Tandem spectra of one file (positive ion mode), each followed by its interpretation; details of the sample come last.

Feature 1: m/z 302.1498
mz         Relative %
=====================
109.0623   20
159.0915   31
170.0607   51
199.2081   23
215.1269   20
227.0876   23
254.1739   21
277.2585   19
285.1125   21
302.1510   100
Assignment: Tentative composition C16H20N3O3+. A better scan would help confirm this. RT = 2.5 min

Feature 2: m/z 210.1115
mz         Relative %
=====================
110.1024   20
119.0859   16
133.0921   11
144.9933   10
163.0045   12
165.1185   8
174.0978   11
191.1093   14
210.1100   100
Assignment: Tentative composition C9H17NNaO3+. This ion alone may not settle the call. RT = 2.5 min

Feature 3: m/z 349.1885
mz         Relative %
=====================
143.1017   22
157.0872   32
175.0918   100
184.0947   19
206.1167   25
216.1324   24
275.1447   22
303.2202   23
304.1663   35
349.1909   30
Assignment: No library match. No formula scored well. Precursor loses CH3NO to 304.1663. RT = 2.7 min

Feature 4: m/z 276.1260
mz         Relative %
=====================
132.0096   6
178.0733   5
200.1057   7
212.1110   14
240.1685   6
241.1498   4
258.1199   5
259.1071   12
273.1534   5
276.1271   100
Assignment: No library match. No formula scored well. Precursor loses CH2O2 + H2O to 212.1110. RT = 2.7 min

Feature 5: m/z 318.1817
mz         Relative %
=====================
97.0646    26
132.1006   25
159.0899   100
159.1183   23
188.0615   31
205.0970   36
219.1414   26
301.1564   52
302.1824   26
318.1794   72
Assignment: C17H24N3O3+; most likely C17H23N3O3 as [M+H]+. No structure assigned. A better scan would help confirm this. Confidence 0.75. RT = 2.8 min.
Annotated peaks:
97.0646 C6H9O+
132.1006 C6H14NO2+
205.0970 C11H13N2O2+
301.1564 C17H21N2O3+ (loss of NH3)
318.1794 precursor

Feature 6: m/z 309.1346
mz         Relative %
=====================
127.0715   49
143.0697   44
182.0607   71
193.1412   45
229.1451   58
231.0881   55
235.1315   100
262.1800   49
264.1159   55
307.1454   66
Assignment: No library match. No formula scored well. Precursor loses C6H6 to 231.0881. RT = 2.8 min

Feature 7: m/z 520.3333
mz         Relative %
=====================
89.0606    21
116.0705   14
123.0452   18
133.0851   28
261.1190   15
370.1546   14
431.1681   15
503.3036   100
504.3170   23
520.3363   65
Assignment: Likely undecaethylene glycol, OCCOCCOCCOCCOCCOCCOCCOCCOCCOCCOCCO (C22H46O12, [M+NH4]+). A better scan would help confirm this. Confidence 0.79. RT = 2.8 min.
Candidates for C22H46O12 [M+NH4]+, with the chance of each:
undecaethylene glycol, OCCOCCOCCOCCOCCOCCOCCOCCOCCOCCOCCO: 79%
other: 21%
Annotated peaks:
89.0606 C4H9O2+ (piece *CCOCCO)
123.0452 C7H7O2+
133.0851 C6H13O3+ (piece *CCOCCOCCO)
503.3036 C22H47O12+ (loss of NH3)
520.3363 precursor

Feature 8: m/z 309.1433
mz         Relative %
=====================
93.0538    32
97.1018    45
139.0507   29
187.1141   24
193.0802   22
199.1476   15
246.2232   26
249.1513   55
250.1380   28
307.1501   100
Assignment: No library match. No formula scored well. Fragments with one fitting formula: 97.1018 C7H13+, 93.0538 C3H9O3+. RT = 2.8 min

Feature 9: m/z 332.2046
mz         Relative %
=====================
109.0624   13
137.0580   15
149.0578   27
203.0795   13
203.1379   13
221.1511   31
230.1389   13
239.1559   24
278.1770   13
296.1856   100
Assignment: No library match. No formula scored well. RT = 2.8 min

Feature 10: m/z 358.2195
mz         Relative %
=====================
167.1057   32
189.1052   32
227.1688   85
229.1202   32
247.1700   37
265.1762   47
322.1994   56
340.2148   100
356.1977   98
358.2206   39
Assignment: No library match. No formula scored well. Precursor loses 2 H2O to 322.1994. RT = 2.9 min

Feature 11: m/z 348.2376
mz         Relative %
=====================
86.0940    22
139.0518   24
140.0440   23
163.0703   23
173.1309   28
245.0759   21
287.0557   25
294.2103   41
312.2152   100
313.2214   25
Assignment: Tentative composition C17H34NO6+. Some main peaks are unassigned, so the spectrum may be mixed. RT = 3.0 min

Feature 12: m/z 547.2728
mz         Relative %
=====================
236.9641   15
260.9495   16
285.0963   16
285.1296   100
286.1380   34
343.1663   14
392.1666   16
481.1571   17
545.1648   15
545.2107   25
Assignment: Tentative composition C24H44NaO12+. This ion alone may not settle the call. Confidence 0.54. RT = 3.0 min.
Annotated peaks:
285.1296 C12H22NaO6+

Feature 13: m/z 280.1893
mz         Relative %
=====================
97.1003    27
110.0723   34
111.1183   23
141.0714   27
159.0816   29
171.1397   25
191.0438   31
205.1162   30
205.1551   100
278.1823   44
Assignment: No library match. No formula scored well. Fragments with one fitting formula: 97.1003 C7H13+. RT = 3.1 min

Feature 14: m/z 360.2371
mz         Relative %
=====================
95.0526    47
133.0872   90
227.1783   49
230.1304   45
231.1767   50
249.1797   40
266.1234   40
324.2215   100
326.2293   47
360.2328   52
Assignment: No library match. No formula scored well. RT = 3.1 min

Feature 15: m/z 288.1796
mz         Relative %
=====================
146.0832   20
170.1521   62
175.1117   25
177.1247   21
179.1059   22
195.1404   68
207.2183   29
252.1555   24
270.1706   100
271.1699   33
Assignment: Tentative composition C14H26NO5+. RT = 3.1 min

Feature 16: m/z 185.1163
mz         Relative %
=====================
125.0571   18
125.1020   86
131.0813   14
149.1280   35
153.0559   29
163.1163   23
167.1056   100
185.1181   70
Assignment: C10H17O3+; most likely C10H16O3 as [M+H]+. No structure assigned. RT = 3.2 min

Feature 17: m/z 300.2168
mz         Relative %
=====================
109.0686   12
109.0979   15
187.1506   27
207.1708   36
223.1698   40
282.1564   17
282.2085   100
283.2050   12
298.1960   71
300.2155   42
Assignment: Tentative composition C16H30NO4+. RT = 3.3 min

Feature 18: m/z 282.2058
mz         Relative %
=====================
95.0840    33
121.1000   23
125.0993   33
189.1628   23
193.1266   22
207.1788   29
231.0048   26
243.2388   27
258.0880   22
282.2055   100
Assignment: Tentative composition C16H28NO3+. Some main peaks are unassigned, so the spectrum may be mixed. RT = 3.3 min

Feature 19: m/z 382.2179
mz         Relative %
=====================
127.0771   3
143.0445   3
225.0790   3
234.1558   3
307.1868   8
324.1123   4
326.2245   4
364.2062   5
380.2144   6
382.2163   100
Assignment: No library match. No formula scored well. Precursor loses H2O to 364.2062, C2H5NO2 to 307.1868. Fragments with one fitting formula: 143.0445 C5H7N2O3+. RT = 3.3 min

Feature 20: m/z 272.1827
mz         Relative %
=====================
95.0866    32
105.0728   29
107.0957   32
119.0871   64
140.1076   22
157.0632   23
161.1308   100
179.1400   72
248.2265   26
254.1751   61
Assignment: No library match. No formula scored well. RT = 3.5 min

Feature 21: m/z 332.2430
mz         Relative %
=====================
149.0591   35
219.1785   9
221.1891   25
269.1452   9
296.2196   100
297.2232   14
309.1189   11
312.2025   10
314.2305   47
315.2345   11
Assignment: C17H34NO5+; most likely C17H33NO5 as [M+H]+. No structure assigned. Confidence 0.76. RT = 3.5 min.
Annotated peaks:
149.0591 C9H9O2+
221.1891 C15H25O+
296.2196 C17H30NO3+ (loss of 2 H2O)
314.2305 C17H32NO4+ (loss of H2O)

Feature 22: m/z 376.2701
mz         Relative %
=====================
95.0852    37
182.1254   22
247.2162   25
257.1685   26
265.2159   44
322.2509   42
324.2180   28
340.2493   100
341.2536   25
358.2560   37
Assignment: Tentative composition C19H38NO6+. RT = 3.6 min

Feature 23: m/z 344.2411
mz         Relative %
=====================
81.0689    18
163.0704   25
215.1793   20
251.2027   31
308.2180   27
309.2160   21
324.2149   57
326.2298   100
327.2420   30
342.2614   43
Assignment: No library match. No formula scored well. Precursor loses H2O to 326.2298. RT = 3.6 min

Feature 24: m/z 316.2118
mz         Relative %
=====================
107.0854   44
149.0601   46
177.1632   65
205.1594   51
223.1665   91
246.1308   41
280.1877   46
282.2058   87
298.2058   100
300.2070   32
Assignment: Tentative composition C16H30NO5+. A better scan would help confirm this. RT = 3.7 min

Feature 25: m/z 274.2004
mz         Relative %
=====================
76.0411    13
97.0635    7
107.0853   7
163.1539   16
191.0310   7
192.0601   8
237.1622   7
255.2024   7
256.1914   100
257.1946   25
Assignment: C14H28NO4+; most likely C14H27NO4 as [M+H]+. No structure assigned. Confidence 0.80. RT = 3.7 min.
Annotated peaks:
97.0635 C6H9O+
107.0853 C8H11+
256.1914 C14H26NO3+ (loss of H2O)

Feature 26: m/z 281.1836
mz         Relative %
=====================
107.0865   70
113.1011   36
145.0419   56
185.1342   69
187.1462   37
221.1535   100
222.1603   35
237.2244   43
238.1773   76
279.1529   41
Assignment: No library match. No formula scored well. Precursor loses HNCO to 238.1773. RT = 3.7 min

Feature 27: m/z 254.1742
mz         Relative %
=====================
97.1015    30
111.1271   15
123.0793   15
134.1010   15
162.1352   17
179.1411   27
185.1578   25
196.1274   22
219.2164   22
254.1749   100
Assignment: Tentative composition C14H24NO3+. Some main peaks are unassigned, so the spectrum may be mixed. RT = 3.8 min

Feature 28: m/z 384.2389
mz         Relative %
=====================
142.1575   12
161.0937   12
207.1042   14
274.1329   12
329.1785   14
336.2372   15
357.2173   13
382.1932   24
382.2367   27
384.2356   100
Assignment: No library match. No formula scored well. Precursor loses CH4S to 336.2372. Fragments with one fitting formula: 142.1575 C9H20N+. RT = 3.8 min

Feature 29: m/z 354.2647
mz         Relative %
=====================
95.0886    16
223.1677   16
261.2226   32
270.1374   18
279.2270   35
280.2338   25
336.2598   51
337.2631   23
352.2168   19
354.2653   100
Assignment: Tentative composition C20H36NO4+. Some main peaks are unassigned, so the spectrum may be mixed. RT = 3.9 min

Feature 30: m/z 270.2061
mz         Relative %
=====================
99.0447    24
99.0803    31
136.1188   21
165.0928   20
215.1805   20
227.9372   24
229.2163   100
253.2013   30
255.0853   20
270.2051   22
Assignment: Ion formula C15H28NO3+; adduct and structure open. A better scan would help confirm this. Some main peaks are unassigned, so the spectrum may be mixed. RT = 4.2 min

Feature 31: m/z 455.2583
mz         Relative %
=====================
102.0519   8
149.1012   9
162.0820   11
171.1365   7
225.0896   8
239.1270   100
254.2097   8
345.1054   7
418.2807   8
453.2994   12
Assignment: Ion formula C22H40NaO8+; adduct and structure open. A better scan would help confirm this. Confidence 0.94. RT = 4.3 min.
Annotated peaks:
171.1365 C10H19O2+

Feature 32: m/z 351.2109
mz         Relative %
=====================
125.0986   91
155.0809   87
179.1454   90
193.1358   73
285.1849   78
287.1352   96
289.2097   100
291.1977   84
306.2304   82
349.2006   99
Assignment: Tentative composition C18H32NaO5+. This ion alone may not settle the call. RT = 4.3 min

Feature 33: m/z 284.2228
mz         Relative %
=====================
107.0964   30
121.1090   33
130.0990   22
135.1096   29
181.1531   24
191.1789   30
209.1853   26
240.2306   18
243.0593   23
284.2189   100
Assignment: Ion formula C16H30NO3+; adduct and structure open. A better scan would help confirm this. RT = 4.4 min

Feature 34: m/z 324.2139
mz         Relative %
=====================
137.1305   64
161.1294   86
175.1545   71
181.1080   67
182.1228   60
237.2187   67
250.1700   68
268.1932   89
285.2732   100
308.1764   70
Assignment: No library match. No formula scored well. RT = 4.5 min

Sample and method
Organism or sample type: Homo sapiens
MS platform: maXis
Study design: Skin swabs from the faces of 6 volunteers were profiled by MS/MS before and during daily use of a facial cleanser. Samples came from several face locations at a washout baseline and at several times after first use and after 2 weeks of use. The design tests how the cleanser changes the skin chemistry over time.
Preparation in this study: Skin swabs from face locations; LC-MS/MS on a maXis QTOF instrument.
Material: facial skin swab
Treatment: Colgate facial cleanser
Time: day 14, 88 hours after use
Project: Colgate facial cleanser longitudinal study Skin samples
